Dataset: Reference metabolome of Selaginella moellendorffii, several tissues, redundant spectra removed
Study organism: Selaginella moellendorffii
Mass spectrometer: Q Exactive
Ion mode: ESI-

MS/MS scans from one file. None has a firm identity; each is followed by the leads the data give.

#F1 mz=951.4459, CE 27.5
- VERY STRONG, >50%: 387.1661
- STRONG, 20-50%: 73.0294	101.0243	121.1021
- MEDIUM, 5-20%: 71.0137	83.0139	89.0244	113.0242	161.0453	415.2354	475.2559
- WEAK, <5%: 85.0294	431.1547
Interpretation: Tentative composition C44H71O22-. Confidence 0.60.
Peaks:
m/z 475.2559 C23H39O10-
m/z 415.2354 C21H35O8-
m/z 387.1661 C18H27O9-
m/z 161.0453 C6H9O5-
m/z 121.1021 C9H13-
m/z 113.0242 C5H5O3-
m/z 101.0243 C4H5O3-
m/z 89.0244 C3H5O3-
m/z 83.0139 C4H3O2-
m/z 73.0294 C3H5O2-
m/z 71.0137 C3H3O2-

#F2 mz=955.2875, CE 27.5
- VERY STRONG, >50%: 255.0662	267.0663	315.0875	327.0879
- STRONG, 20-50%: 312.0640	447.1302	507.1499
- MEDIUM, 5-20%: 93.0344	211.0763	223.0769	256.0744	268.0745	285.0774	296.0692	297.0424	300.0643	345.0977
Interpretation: Tentative composition C46H51O22-. Confidence 0.84.
Peaks:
m/z 507.1499 C24H27O12-
m/z 447.1302 C22H23O10-
m/z 345.0977 C18H17O7-
m/z 327.0879 C18H15O6-
m/z 315.0875 C17H15O6-
m/z 312.0640 C17H12O6-•
m/z 300.0643 C16H12O6-•
m/z 296.0692 C17H12O5-•
m/z 285.0774 C16H13O5-
m/z 267.0663 C16H11O4-
m/z 255.0662 C15H11O4-
m/z 223.0769 C15H11O2-
m/z 211.0763 C14H11O2-
m/z 93.0344 C6H5O-

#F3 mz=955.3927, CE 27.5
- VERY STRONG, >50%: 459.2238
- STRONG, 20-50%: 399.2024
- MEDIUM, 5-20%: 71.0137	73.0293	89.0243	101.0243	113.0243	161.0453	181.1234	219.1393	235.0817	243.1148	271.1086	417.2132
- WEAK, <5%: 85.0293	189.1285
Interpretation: Fragments with one fitting formula: 113.0243 C5H5O3-, 101.0243 C4H5O3-, 89.0243 C3H5O3-, 73.0293 C3H5O2-, 71.0137 C3H3O2-.

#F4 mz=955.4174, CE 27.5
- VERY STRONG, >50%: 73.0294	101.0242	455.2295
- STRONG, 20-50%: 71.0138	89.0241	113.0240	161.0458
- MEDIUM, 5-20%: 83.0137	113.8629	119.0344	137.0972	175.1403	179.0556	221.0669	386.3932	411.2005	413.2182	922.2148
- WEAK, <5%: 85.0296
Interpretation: Fragments with one fitting formula: 161.0458 C6H9O5-, 137.0972 C9H13O-, 101.0242 C4H5O3-, 89.0241 C3H5O3-, 83.0137 C4H3O2-, 73.0294 C3H5O2-, 71.0138 C3H3O2-.

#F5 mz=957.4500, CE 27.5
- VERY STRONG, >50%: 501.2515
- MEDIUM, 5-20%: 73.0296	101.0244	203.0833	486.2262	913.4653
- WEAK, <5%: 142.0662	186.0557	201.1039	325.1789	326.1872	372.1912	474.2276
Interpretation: Fragments with one fitting formula: 101.0244 C4H5O3-, 73.0296 C3H5O2-.

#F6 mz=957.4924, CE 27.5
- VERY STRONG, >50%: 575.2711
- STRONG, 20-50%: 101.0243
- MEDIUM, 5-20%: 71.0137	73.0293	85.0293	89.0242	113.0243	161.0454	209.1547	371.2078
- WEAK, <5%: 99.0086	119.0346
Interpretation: Fragments with one fitting formula: 113.0243 C5H5O3-, 101.0243 C4H5O3-, 89.0242 C3H5O3-, 85.0293 C4H5O2-, 73.0293 C3H5O2-, 71.0137 C3H3O2-.

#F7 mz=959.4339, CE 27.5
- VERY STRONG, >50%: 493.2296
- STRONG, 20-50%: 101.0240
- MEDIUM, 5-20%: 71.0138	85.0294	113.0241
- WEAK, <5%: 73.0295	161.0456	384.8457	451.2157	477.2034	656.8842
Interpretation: Fragments with one fitting formula: 113.0241 C5H5O3-, 85.0294 C4H5O2-, 71.0138 C3H3O2-.

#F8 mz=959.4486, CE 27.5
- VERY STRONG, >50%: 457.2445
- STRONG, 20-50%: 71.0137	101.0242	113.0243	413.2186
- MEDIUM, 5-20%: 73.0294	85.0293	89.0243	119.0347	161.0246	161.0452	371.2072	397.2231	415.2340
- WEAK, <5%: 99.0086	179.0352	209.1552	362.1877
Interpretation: Tentative composition C46H71O21-. Class: Steroids and steroid derivatives. Confidence 0.83.
Peaks:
m/z 457.2445 C23H37O9-
m/z 415.2340 C21H35O8-
m/z 413.2186 C21H33O8-
m/z 397.2231 C21H33O7-
m/z 371.2072 C19H31O7-
m/z 161.0452 C6H9O5-
m/z 161.0246 C9H5O3-
m/z 119.0347 C4H7O4-
m/z 113.0243 C5H5O3-
m/z 101.0242 C4H5O3-
m/z 89.0243 C3H5O3-
m/z 85.0293 C4H5O2-
m/z 73.0294 C3H5O2-
m/z 71.0137 C3H3O2-

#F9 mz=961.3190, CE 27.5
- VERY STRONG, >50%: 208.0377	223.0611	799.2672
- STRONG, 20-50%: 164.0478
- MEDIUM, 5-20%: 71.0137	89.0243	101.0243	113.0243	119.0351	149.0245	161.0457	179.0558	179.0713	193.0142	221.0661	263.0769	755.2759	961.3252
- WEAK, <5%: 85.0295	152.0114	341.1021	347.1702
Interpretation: Tentative composition C42H57O25-. Confidence 0.58.
Peaks:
m/z 961.3252 C42H57O25- (precursor)
m/z 799.2672 C36H47O20-
m/z 755.2759 C35H47O18-
m/z 263.0769 C10H15O8-
m/z 223.0611 C11H11O5-
m/z 208.0377 C10H8O5-•
m/z 193.0142 C9H5O5-
m/z 179.0713 C10H11O3-
m/z 179.0558 C6H11O6-
m/z 164.0478 C9H8O3-•
m/z 161.0457 C6H9O5-
m/z 149.0245 C8H5O3-
m/z 119.0351 C4H7O4-
m/z 113.0243 C5H5O3-
m/z 101.0243 C4H5O3-
m/z 89.0243 C3H5O3-
m/z 85.0295 C4H5O2-
m/z 71.0137 C3H3O2-

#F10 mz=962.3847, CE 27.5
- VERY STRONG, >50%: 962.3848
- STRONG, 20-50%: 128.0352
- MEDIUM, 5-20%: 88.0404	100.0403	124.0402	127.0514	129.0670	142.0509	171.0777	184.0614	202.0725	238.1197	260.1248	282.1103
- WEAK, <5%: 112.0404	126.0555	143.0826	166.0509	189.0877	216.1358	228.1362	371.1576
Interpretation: Fragments with one fitting formula: 171.0777 C7H11N2O3-, 143.0826 C6H11N2O2-, 142.0509 C6H8NO3-, 129.0670 C5H9N2O2-, 128.0352 C5H6NO3-, 127.0514 C5H7N2O2-, 112.0404 C5H6NO2-, 100.0403 C4H6NO2-, 88.0404 C3H6NO2-.

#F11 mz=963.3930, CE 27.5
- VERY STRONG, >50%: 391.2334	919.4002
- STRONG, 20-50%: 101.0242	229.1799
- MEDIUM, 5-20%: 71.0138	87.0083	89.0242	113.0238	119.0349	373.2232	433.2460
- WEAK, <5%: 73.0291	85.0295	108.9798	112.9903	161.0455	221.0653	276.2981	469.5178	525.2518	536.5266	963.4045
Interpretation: Tentative composition C40H67O26-. Confidence 0.64.
Peaks:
m/z 963.4045 C40H67O26- (precursor)
m/z 433.2460 C21H37O9-
m/z 391.2334 C19H35O8-
m/z 373.2232 C19H33O7-
m/z 161.0455 C6H9O5-
m/z 119.0349 C4H7O4-
m/z 113.0238 C5H5O3-
m/z 101.0242 C4H5O3-
m/z 89.0242 C3H5O3-
m/z 87.0083 C3H3O3-
m/z 85.0295 C4H5O2-
m/z 71.0138 C3H3O2-

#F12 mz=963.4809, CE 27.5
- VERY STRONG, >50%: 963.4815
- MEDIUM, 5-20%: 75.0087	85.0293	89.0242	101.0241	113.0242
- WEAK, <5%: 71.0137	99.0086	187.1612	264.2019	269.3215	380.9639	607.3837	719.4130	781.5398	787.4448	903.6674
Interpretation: Likely formula C46H76O21 ([M-H]-, ion C46H75O21-). Class: Steroids and steroid derivatives. Confidence 0.82.
Peaks:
m/z 963.4815 C46H75O21- (precursor)
m/z 380.9639 C3H9O21-
m/z 269.3215 C19H41-
m/z 113.0242 C5H5O3-
m/z 101.0241 C4H5O3-
m/z 99.0086 C4H3O3-
m/z 89.0242 C3H5O3-
m/z 85.0293 C4H5O2-
m/z 75.0087 C2H3O3-
m/z 71.0137 C3H3O2-

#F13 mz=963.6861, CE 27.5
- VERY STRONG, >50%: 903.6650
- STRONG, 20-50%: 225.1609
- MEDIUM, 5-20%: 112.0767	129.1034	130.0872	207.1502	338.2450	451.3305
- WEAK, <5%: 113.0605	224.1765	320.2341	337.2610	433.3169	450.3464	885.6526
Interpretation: Precursor loses C2H4O2 to 903.6650. Fragments with one fitting formula: 130.0872 C6H12NO2-, 129.1034 C6H13N2O-, 112.0767 C6H10NO-.

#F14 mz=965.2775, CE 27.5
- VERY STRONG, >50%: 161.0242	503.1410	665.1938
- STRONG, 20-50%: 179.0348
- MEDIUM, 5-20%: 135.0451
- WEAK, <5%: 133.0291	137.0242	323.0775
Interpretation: Tentative composition C40H53O27-. Confidence 0.81.
Peaks:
m/z 665.1938 C27H37O19-
m/z 503.1410 C21H27O14-
m/z 323.0775 C15H15O8-
m/z 179.0348 C9H7O4-
m/z 161.0242 C9H5O3-
m/z 137.0242 C7H5O3-
m/z 135.0451 C8H7O2-

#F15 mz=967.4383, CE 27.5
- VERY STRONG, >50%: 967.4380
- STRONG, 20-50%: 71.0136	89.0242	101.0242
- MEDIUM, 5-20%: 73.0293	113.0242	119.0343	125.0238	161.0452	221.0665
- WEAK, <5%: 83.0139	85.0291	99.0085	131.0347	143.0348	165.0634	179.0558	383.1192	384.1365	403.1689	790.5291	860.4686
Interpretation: Fragments with one fitting formula: 113.0242 C5H5O3-, 101.0242 C4H5O3-, 99.0085 C4H3O3-, 89.0242 C3H5O3-, 85.0291 C4H5O2-, 83.0139 C4H3O2-, 73.0293 C3H5O2-, 71.0136 C3H3O2-.

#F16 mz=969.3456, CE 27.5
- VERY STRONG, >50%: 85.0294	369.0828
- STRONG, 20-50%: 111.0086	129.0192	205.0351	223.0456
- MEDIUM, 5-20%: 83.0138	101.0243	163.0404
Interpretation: Fragments with one fitting formula: 111.0086 C5H3O3-, 101.0243 C4H5O3-, 85.0294 C4H5O2-, 83.0138 C4H3O2-.

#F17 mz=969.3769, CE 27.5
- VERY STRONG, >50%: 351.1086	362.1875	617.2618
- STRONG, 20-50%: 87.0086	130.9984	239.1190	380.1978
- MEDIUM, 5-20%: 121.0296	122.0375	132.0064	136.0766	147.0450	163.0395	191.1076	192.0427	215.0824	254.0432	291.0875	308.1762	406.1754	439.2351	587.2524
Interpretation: Fragments with one fitting formula: 136.0766 C8H10NO-, 87.0086 C3H3O3-.

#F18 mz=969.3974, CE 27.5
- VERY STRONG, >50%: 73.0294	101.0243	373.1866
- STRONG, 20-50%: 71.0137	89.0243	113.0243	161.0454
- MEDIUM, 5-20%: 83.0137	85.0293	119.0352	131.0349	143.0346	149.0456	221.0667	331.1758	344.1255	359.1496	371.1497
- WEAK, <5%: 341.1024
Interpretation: Tentative composition C46H65O22-. Confidence 0.58.
Peaks:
m/z 373.1866 C18H29O8-
m/z 371.1497 C21H23O6-
m/z 359.1496 C20H23O6-
m/z 331.1758 C16H27O7-
m/z 221.0667 C8H13O7-
m/z 161.0454 C6H9O5-
m/z 149.0456 C5H9O5-
m/z 143.0346 C6H7O4-
m/z 131.0349 C5H7O4-
m/z 119.0352 C4H7O4-
m/z 113.0243 C5H5O3-
m/z 101.0243 C4H5O3-
m/z 89.0243 C3H5O3-
m/z 85.0293 C4H5O2-
m/z 83.0137 C4H3O2-
m/z 73.0294 C3H5O2-
m/z 71.0137 C3H3O2-

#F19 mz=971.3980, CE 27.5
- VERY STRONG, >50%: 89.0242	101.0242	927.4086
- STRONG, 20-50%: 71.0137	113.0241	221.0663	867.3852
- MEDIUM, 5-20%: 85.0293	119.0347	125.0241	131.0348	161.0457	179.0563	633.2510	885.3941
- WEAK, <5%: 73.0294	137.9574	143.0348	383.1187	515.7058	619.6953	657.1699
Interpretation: Tentative composition C42H67O25-. Confidence 0.53.
Peaks:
m/z 927.4086 C41H67O23- (CO2 lost)
m/z 867.3852 C39H63O21-
m/z 221.0663 C8H13O7-
m/z 179.0563 C6H11O6-
m/z 161.0457 C6H9O5-
m/z 143.0348 C6H7O4-
m/z 131.0348 C5H7O4-
m/z 125.0241 C6H5O3-
m/z 119.0347 C4H7O4-
m/z 113.0241 C5H5O3-
m/z 101.0242 C4H5O3-
m/z 89.0242 C3H5O3-
m/z 85.0293 C4H5O2-
m/z 73.0294 C3H5O2-
m/z 71.0137 C3H3O2-

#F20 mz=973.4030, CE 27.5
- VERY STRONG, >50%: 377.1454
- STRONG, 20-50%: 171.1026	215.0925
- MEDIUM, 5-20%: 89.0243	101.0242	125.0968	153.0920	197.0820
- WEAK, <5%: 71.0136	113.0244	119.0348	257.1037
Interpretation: Fragments with one fitting formula: 101.0242 C4H5O3-, 89.0243 C3H5O3-.

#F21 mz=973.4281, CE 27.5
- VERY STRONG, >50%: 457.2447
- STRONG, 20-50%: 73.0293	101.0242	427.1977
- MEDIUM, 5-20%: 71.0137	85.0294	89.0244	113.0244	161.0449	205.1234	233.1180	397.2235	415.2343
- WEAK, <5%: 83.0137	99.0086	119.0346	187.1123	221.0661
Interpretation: Tentative composition C46H69O22-. Confidence 0.84.
Peaks:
m/z 457.2447 C23H37O9-
m/z 427.1977 C21H31O9-
m/z 415.2343 C21H35O8-
m/z 397.2235 C21H33O7-
m/z 233.1180 C14H17O3-
m/z 205.1234 C13H17O2-
m/z 187.1123 C13H15O-
m/z 161.0449 C6H9O5-
m/z 113.0244 C5H5O3-
m/z 101.0242 C4H5O3-
m/z 89.0244 C3H5O3-
m/z 85.0294 C4H5O2-
m/z 73.0293 C3H5O2-
m/z 71.0137 C3H3O2-

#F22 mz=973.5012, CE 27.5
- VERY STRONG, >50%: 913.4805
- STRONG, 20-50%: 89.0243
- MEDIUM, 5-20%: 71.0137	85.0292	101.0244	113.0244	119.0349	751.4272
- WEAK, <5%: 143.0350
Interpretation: Likely formula C46H74O18 ([M+CH3COO]-, ion C48H77O20-). Class: Steroids and steroid derivatives. Confidence 0.87.
Peaks:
m/z 913.4805 C46H73O18- (C2H4O2 lost)
m/z 751.4272 C40H63O13-
m/z 143.0350 C6H7O4-
m/z 119.0349 C4H7O4-
m/z 113.0244 C5H5O3-
m/z 101.0244 C4H5O3-
m/z 89.0243 C3H5O3-
m/z 85.0292 C4H5O2-
m/z 71.0137 C3H3O2-
